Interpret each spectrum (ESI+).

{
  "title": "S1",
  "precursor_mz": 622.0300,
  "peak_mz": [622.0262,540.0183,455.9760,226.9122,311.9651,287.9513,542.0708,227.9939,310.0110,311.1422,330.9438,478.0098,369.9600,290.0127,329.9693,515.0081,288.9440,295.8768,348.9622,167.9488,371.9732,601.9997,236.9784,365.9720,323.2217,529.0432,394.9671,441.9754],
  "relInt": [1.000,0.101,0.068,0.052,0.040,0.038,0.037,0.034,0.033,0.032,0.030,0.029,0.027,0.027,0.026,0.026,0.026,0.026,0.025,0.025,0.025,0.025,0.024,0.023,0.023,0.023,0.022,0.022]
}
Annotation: Neutral losses: SO3 to 542.0708. It comes off at 145 s.

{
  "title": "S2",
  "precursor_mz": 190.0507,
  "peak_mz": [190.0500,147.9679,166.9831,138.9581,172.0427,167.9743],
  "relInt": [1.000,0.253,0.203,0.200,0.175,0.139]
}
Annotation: Ion formula probably C10H8NO3+. A better scan would help confirm this. It comes off at 180 s.

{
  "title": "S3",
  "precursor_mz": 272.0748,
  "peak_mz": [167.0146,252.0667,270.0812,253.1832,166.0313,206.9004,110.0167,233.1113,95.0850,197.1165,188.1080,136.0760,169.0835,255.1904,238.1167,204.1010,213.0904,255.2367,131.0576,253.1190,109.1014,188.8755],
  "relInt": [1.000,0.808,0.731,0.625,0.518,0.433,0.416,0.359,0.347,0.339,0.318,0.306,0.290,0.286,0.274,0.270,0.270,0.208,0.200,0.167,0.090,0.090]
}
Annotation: Neutral losses: HF to 252.0667. It comes off at 248 s.

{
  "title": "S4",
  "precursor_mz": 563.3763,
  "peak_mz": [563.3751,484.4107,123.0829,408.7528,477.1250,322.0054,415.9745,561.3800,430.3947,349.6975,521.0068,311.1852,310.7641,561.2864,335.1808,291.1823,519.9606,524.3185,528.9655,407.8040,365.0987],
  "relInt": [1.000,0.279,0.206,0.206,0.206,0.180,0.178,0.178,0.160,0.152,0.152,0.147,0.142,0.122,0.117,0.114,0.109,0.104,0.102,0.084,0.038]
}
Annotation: Ion formula C27H56NaO10+; adduct and structure open. Another ion of the same compound would help confirm this. Some main peaks are unassigned, so the spectrum may be mixed. It comes off at 284 s.

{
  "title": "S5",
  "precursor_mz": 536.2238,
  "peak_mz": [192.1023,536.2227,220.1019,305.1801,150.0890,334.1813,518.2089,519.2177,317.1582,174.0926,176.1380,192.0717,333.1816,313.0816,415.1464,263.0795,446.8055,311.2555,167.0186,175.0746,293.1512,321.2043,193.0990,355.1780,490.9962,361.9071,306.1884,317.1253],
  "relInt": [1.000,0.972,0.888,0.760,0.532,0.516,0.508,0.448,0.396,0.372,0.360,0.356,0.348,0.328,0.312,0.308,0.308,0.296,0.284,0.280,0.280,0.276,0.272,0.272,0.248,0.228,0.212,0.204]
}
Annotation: Ion formula probably C25H34N3O10+. (p = 0.54). It comes off at 287 s.
Peaks:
- 536.2227 C25H34N3O10+ precursor
- 519.2177 C25H33N3O9+•
- 415.1464 C18H25NO10+•
- 334.1813 C22H24NO2+
- 333.1816 C18H25N2O4+
- 317.1582 C15H25O7+
- 317.1253 C17H19NO5+•
- 313.0816 C16H13N2O5+
- 293.1512 C15H21N2O4+
- 263.0795 C16H11N2O2+
- 192.1023 C11H14NO2+
- 176.1380 C7H18N3O2+
- 175.0746 C11H11O2+
- 167.0186 C4H7O7+
Chance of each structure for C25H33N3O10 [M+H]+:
- CC(OC(=O)CCCCCNC(=O)C1CCC(CN2C(=O)C=CC2=O)CC1)OC(=O)ON1C(=O)CCC1=O 13%
- none of these 87%

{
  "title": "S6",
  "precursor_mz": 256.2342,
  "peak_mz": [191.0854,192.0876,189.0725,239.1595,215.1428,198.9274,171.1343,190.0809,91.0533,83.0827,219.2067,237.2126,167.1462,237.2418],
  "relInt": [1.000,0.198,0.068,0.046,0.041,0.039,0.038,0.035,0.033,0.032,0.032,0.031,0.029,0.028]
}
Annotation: Ion formula probably C16H31O2+. What was isolated is the M+1 isotope of that ion. It comes off at 343 s.

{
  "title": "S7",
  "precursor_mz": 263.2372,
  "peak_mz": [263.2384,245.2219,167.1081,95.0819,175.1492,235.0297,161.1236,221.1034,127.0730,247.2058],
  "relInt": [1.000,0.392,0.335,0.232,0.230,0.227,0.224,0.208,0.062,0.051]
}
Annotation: Ion formula probably C18H31O+. A better scan would help confirm this. It comes off at 411 s.

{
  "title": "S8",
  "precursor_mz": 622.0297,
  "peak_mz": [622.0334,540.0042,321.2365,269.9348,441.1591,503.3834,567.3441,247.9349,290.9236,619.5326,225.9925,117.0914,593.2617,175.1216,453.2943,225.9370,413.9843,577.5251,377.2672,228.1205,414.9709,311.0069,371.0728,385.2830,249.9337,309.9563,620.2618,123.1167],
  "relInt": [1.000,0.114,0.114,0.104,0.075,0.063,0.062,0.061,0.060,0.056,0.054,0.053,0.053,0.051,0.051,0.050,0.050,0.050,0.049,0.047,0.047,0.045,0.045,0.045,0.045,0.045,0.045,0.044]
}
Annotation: By mass alone: 123.1167 C9H15+, 117.0914 C6H13O2+. It comes off at 444 s.

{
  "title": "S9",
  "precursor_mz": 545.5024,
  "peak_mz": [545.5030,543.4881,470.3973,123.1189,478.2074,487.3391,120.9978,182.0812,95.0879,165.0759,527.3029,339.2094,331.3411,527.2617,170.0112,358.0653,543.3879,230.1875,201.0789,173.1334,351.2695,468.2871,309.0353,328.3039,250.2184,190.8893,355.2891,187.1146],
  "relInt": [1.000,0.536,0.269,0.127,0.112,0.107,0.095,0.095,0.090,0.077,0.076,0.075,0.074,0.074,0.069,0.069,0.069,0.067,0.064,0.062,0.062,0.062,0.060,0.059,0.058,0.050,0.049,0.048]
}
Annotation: By mass alone: 173.1334 C13H17+. It comes off at 448 s.

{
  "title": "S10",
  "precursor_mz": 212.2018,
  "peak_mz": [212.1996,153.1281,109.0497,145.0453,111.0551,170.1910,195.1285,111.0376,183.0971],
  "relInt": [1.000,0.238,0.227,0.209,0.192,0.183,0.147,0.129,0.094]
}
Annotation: Ion formula probably C13H26NO+. A better scan would help confirm this. It comes off at 597 s.

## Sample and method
Organism or sample type: Homo sapiens
MS platform: maXis
Dentition stage: Primary
Material: saliva
Clinical group: healthy, caries free
Extract: methanol-water (4:1)
Method: C18 reverse phase, ESI positive, maXis
Title: Children Saliva
